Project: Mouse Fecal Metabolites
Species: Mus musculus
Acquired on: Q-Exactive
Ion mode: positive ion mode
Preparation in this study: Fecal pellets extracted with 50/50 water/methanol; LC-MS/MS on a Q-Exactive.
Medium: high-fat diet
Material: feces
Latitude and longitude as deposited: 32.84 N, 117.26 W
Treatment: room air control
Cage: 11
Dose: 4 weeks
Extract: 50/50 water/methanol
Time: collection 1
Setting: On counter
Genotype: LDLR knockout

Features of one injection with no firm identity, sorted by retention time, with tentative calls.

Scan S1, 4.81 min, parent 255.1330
84.081 / 100 (C5H10N+)
95.086 / 12 (C7H11+)
128.071 / 19 (C6H10NO2+)
130.086 / 52 (C6H12NO2+)
192.102 / 39 (C11H14NO2+ (CH5NO2 lost))
215.119 / 22
224.124 / 68
233.129 / 31
245.139 / 14
255.134 / 15 (C12H19N2O4+ precursor)
Result: Ion formula C12H19N2O4+; adduct and structure open. This scan alone may not settle the call.
Structure candidates for C12H18N2O4 [M+H]+, most likely first: Furosine, NC(CCCCNCC(=O)c1ccco1)C(=O)O: 0.29 | Pyridosine, Cc1cc(=O)c(O)cn1CCCCC(N)C(=O)O: 0.11 | something else: 0.60

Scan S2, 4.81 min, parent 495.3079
69.070 / 7 (C5H9+)
81.070 / 11 (C6H9+)
83.086 / 6 (C6H11+)
95.085 / 12 (C7H11+)
97.101 / 6 (C7H13+)
98.984 / 55 (H4O4P+)
109.101 / 8 (C8H13+)
155.010 / 100 (C3H8O5P+)
173.021 / 23 (C3H10O6P+)
229.047 / 13 (C6H14O7P+)
Result: Likely formula C24H47O8P ([M+H]+, ion C24H48O8P+).

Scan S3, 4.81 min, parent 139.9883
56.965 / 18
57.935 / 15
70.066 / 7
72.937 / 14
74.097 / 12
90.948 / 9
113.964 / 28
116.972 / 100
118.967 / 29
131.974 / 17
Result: Likely inorganic or metal-containing ion.

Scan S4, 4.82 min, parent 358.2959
81.070 / 61 (C6H9+)
85.029 / 100 (C4H5O2+)
95.085 / 88 (C7H11+)
107.087 / 44 (C8H11+)
109.101 / 57 (C8H13+)
121.101 / 39 (C9H13+)
135.117 / 42 (C10H15+)
147.117 / 40 (C11H15+)
323.257 / 38 (C20H35O3+ (H2O + NH3 lost))
358.292 / 79 (C20H40NO4+ precursor)
Result: Tentative composition C20H40NO4+.

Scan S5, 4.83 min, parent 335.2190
81.071 / 4 (C6H9+)
93.071 / 3 (C7H9+)
95.086 / 3 (C7H11+)
107.087 / 3 (C8H11+)
109.102 / 3 (C8H13+)
119.087 / 3 (C9H11+)
209.135 / 3
225.114 / 3
319.246 / 3
335.219 / 100 (C18H32NaO4+ precursor)
Result: Tentative composition C18H32NaO4+.

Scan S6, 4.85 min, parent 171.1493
55.055 / 20 (C4H7+)
72.045 / 65 (C3H6NO+ (C6H13N lost))
83.086 / 26 (C6H11+ (C3H8N2O lost))
89.071 / 100 (C3H9N2O+ (C6H10 lost))
97.101 / 13 (C7H13+ (C2H6N2O lost))
100.112 / 13 (C6H14N+ (C3H5NO lost))
122.019 / 18
148.977 / 7
150.014 / 26
171.149 / 98 (C9H19N2O+ precursor)
Result: Tentatively 3-Cyclohexyl-1,1-dimethylurea, CN(C)C(=O)NC1CCCCC1 (C9H18N2O, [M+H]+).
Structure candidates for C9H18N2O [M+H]+, most likely first: 3-Cyclohexyl-1,1-dimethylurea, CN(C)C(=O)NC1CCCCC1: 0.61 | something else: 0.39

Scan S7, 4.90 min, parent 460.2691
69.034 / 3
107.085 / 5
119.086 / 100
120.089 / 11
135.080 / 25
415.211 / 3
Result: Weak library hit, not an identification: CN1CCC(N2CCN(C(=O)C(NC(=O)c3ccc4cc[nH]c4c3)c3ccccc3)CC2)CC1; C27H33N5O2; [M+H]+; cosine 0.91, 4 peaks. Formula: undetermined.

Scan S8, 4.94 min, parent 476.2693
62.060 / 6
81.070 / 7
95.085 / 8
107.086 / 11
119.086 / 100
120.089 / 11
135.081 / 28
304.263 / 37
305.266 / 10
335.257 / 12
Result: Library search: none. Formula: undetermined. Small ions: 62.060 C2H8NO+.

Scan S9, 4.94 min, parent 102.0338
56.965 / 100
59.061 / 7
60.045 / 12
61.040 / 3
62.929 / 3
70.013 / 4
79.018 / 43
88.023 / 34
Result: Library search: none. Formula: undetermined.

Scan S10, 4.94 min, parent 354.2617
81.070 / 30 (C6H9+)
93.070 / 27 (C7H9+)
95.085 / 30 (C7H11+)
154.123 / 44 (C9H16NO+)
172.136 / 31
277.220 / 29
294.242 / 100 (C18H32NO2+ (C2H4O2 lost))
322.237 / 38 (C19H32NO3+ (CH4O lost))
336.253 / 32 (C20H34NO3+ (H2O lost))
354.264 / 82 (C20H36NO4+ precursor)
Result: Tentative composition C20H36NO4+.

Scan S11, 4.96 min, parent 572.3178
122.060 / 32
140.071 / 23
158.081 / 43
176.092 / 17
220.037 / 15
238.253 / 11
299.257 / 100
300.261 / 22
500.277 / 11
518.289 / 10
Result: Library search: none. Tentative formulas, best first: C25H51NO11P+ (100% of fragment height). Losses from the precursor: 3 H2O to 518.289.

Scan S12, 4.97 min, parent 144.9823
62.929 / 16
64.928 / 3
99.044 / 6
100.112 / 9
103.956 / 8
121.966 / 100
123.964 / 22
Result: Likely inorganic or metal-containing ion.

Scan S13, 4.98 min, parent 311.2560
67.055 / 61 (C5H7+)
69.070 / 33 (C5H9+)
81.070 / 100 (C6H9+)
83.086 / 32 (C6H11+)
95.085 / 90 (C7H11+)
107.085 / 30 (C8H11+)
109.101 / 60 (C8H13+)
121.101 / 48 (C9H13+)
135.117 / 35 (C10H15+)
277.215 / 39 (C18H29O2+ (CH6O lost))
Result: Ion formula C19H35O3+; adduct and structure open. This scan alone may not settle the call.

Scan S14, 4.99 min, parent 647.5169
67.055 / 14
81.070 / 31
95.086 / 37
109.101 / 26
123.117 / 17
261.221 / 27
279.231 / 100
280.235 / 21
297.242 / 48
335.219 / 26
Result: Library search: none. Formula: undetermined. Small ions: 67.055 C5H7+.

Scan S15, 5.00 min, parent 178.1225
58.066 / 22 (C3H8N+)
81.071 / 6 (C6H9+ (C5H7NO lost))
88.022 / 9
91.054 / 17 (C7H7+ (C4H9NO lost))
95.086 / 14 (C7H11+ (C4H5NO lost))
107.087 / 8 (C8H11+ (C3H5NO lost))
119.049 / 59 (C8H7O+ (C3H9N lost))
121.102 / 14 (C9H13+ (C2H3NO lost))
155.975 / 8
178.123 / 100 (C11H16NO+ precursor)
Result: Likely formula C11H16NO ([M]+, ion C11H16NO+).
Structure candidates for C11H16NO [M]+, most likely first: (2-formylphenyl)methyl-trimethylazanium, C[N+](C)(C)Cc1ccccc1C=O: 0.35 | trimethyl(phenacyl)azanium, C[N+](C)(C)CC(=O)c1ccccc1: 0.14 | (3-formylphenyl)methyl-trimethylazanium, C[N+](C)(C)Cc1cccc(C=O)c1: 0.12 | (4-formylphenyl)methyl-trimethylazanium, C[N+](C)(C)Cc1ccc(C=O)cc1: 0.10 | something else: 0.29

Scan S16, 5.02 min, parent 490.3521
95.086 / 18 (C7H11+)
109.101 / 12 (C8H13+)
121.101 / 17 (C9H13+)
135.117 / 11 (C10H15+)
149.133 / 18 (C11H17+)
177.164 / 100 (C13H21+)
178.167 / 13
189.164 / 10 (C14H21+)
455.316 / 25 (C29H43O4+ (H2O + NH3 lost))
456.320 / 11
Result: Likely formula C29H44O5 ([M+NH4]+, ion C29H48NO5+).

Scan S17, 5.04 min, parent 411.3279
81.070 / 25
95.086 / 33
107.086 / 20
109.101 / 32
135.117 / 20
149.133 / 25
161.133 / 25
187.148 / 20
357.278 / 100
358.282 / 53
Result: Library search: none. Formula: undetermined.

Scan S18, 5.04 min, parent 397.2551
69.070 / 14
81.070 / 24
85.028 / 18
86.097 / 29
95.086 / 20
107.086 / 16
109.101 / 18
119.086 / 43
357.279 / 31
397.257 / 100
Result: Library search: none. Formula: undetermined. Small ions: 119.086 C9H11+, 107.086 C8H11+, 86.097 C5H12N+, 69.070 C5H9+.

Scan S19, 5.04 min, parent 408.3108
84.081 / 13
319.242 / 9 (C24H31+ (H11NO4 lost))
337.252 / 42 (C24H33O+ (H9NO3 lost))
338.255 / 13
355.263 / 100 (C24H35O2+ (2 H2O + NH3 lost))
356.266 / 31
357.278 / 15
373.274 / 36 (C24H37O3+ (H2O + NH3 lost))
374.277 / 12
408.312 / 9 (C24H42NO4+ precursor)
Result: [M+NH4]+ of C24H38O4; a weak lead is 7alpha-hydroxy-3-oxo-5beta-cholan-24-oate, CC(CCC(=O)O)C1CCC2C3C(O)CC4CC(=O)CCC4(C)C3CCC12C or something close to it. Class: Steroids and steroid derivatives.
Structure candidates for C24H38O4 [M+NH4]+, most likely first: 7alpha-hydroxy-3-oxo-5beta-cholan-24-oate, CC(CCC(=O)O)C1CCC2C3C(O)CC4CC(=O)CCC4(C)C3CCC12C: 0.42 | 12alpha-hydroxy-3-oxo-5beta-cholan-24-oate, CC(CCC(=O)O)C1CCC2C3CCC4CC(=O)CCC4(C)C3CC(O)C12C: 0.24 | 3beta-Hydroxy-11-oxo-5beta-cholan-24-oic Acid, CC(CCC(=O)O)C1CCC2C3CCC4CC(O)CCC4(C)C3C(=O)CC12C: 0.06 | CC(CCC(=O)O)C1CCC2C3CC(=O)C4CC(O)CCC4(C)C3CCC12C: 0.05 | something else: 0.23

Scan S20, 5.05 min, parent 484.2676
57.070 / 12 (C4H9+)
88.039 / 70 (C3H6NO2+)
95.086 / 16 (C7H11+)
98.984 / 14 (H4O4P+)
106.050 / 32 (C3H8NO3+)
155.010 / 44 (C3H8O5P+)
184.074 / 12 (C5H15NO4P+)
299.257 / 100 (C18H35O3+)
300.261 / 27
379.224 / 15 (C18H36O6P+)
Result: A weak lead: LPS 15:0, C21H42NO9P, [M+H]+.

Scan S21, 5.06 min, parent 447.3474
81.070 / 53 (C6H9+)
85.029 / 85 (C4H5O2+)
95.086 / 69 (C7H11+)
97.028 / 36 (C5H5O2+)
97.101 / 37 (C7H13+)
109.101 / 49 (C8H13+)
133.102 / 37 (C10H13+)
137.048 / 100
137.061 / 41
285.242 / 46 (C17H33O3+)
Result: Ion formula C28H47O4+; adduct and structure open. This scan alone may not settle the call.

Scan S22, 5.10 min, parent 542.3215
86.096 / 18 (C5H12N+)
104.107 / 100 (C5H14NO+)
105.110 / 5
146.982 / 16 (C2H5NaO4P+)
184.073 / 23
337.274 / 3
483.249 / 24 (C23H41NaO7P+ (C3H9N lost))
484.252 / 7
542.322 / 6 (C26H50NNaO7P+ precursor)
Result: Likely formula C26H50NO7P ([M+Na]+, ion C26H50NNaO7P+).

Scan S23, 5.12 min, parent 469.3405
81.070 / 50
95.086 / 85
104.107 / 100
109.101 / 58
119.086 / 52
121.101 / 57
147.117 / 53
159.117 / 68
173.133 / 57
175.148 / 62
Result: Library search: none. Tentative formulas, best first: C29H45N2O3+ (95% of fragment height). Small ions: 121.101 C9H13+, 119.086 C9H11+, 104.107 C5H14NO+, 81.070 C6H9+.

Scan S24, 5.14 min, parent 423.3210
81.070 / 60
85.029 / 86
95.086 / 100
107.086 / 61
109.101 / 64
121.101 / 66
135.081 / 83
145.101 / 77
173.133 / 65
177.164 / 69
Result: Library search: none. Tentative formulas, best first: C24H43N2O4+ (100% of fragment height). Small ions: 109.101 C8H13+.

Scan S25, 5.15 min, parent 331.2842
57.070 / 45 (C4H9+)
69.070 / 100 (C5H9+)
81.070 / 83 (C6H9+)
83.086 / 92 (C6H11+)
95.086 / 99 (C7H11+)
97.101 / 91 (C7H13+)
109.101 / 66 (C8H13+)
121.101 / 57 (C9H13+)
245.227 / 48 (C18H29+ (CH10O4 lost))
263.237 / 61 (C18H31O+ (CH8O3 lost))
Result: [M+H]+ of C19H38O4; a weak lead is methyl 10,18-dihydroxyoctadecanoate, COC(=O)CCCCCCCCC(O)CCCCCCCCO or something close to it.
Structure candidates for C19H38O4 [M+H]+, most likely first: methyl 9,18-dihydroxyoctadecanoate, COC(=O)CCCCCCCC(O)CCCCCCCCCO: 0.18 | methyl 10,18-dihydroxyoctadecanoate, COC(=O)CCCCCCCCC(O)CCCCCCCCO: 0.16 | methyl 9,10-dihydroxyoctadecanoate, CCCCCCCCC(O)C(O)CCCCCCCC(=O)OC: 0.04 | something else: 0.62

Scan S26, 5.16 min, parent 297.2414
57.070 / 37 (C4H9+)
67.055 / 47 (C5H7+)
69.070 / 39 (C5H9+)
81.070 / 97 (C6H9+)
83.086 / 41 (C6H11+)
95.086 / 100 (C7H11+)
109.101 / 57 (C8H13+)
121.101 / 33 (C9H13+)
179.034 / 28
279.231 / 26 (C18H31O2+ (H2O lost))
Result: A weak lead: FA 18:1;O2, C18H34O4, [M+H-H2O]+.

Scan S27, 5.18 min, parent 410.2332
81.070 / 7 (C6H9+)
84.081 / 40 (C5H10N+)
95.086 / 8 (C7H11+)
109.101 / 7 (C8H13+)
149.096 / 8 (C10H13O+)
229.159 / 24 (C16H21O+)
364.227 / 100 (C24H30NO2+ (CH2O2 lost))
365.231 / 30
392.222 / 49 (C25H30NO3+ (H2O lost))
393.225 / 18
Result: Tentative composition C25H32NO4+.

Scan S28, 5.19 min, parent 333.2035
57.070 / 8 (C4H9+)
69.070 / 10 (C5H9+)
81.070 / 9 (C6H9+)
95.087 / 8 (C7H11+)
109.101 / 6 (C8H13+)
119.086 / 50 (C9H11+)
120.091 / 8
209.081 / 9 (C11H13O4+)
212.237 / 8
333.203 / 100 (C20H29O4+ precursor)
Result: Tentative composition C20H29O4+.

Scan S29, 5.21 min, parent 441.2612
57.034 / 5 (C3H5O+)
57.070 / 5 (C4H9+)
69.070 / 7 (C5H9+)
83.086 / 7 (C6H11+)
95.085 / 6 (C7H11+)
97.101 / 8 (C7H13+)
98.984 / 45 (H4O4P+)
155.010 / 100 (C3H8O5P+)
173.021 / 14 (C3H10O6P+)
229.047 / 12 (C6H14O7P+)
Result: A weak lead: LPG O-14:1, C20H41O8P, [M+H]+.

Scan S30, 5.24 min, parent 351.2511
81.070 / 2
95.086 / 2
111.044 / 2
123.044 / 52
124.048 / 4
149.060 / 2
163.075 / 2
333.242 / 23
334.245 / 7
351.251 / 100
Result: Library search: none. Tentative formulas, best first: C21H35O4+ (84% of fragment height); C19H36NaO4+ (92% of fragment height). Assuming C21H35O4+: main product ions: 333.242 C21H33O3+, 163.075 C10H11O2+, 123.044 C7H7O2+, 95.086 C7H11+, 81.070 C6H9+. Losses from the precursor: H2O to 333.242.

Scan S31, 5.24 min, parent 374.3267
67.055 / 52 (C5H7+)
81.070 / 100 (C6H9+)
95.086 / 94 (C7H11+)
109.101 / 68 (C8H13+)
121.103 / 44 (C9H13+)
123.117 / 52 (C9H15+)
163.076 / 36
261.221 / 48 (C18H29O+)
279.231 / 95 (C18H31O2+ (C3H13NO2 lost))
297.242 / 41 (C18H33O3+ (C3H11NO lost))
Result: Likely formula C21H40O4 ([M+NH4]+, ion C21H44NO4+).

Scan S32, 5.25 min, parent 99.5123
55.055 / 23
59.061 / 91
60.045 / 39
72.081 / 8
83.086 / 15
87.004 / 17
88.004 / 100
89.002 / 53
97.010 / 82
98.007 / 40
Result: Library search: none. Formula: undetermined.

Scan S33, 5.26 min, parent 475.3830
95.086 / 84 (C7H11+)
107.086 / 44 (C8H11+)
109.101 / 53 (C8H13+)
121.101 / 65 (C9H13+)
135.117 / 48 (C10H15+)
149.096 / 71 (C10H13O+)
149.133 / 42 (C11H17+)
177.164 / 100 (C13H21+)
189.164 / 38 (C14H21+)
195.003 / 58
Result: Ion formula C30H51O4+; adduct and structure open. This scan alone may not settle the call.

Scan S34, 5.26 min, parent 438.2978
95.086 / 61 (C7H11+)
109.101 / 49 (C8H13+)
121.101 / 65 (C9H13+)
133.101 / 41 (C10H13+)
149.133 / 41 (C11H17+)
177.164 / 86 (C13H21+)
187.148 / 35 (C14H19+)
189.164 / 40 (C14H21+)
266.284 / 100 (C18H36N+)
284.294 / 48 (C18H38NO+)
Result: A weak lead: LPE O-16:1, C21H44NO6P, [M+H]+. This scan alone may not settle the call.
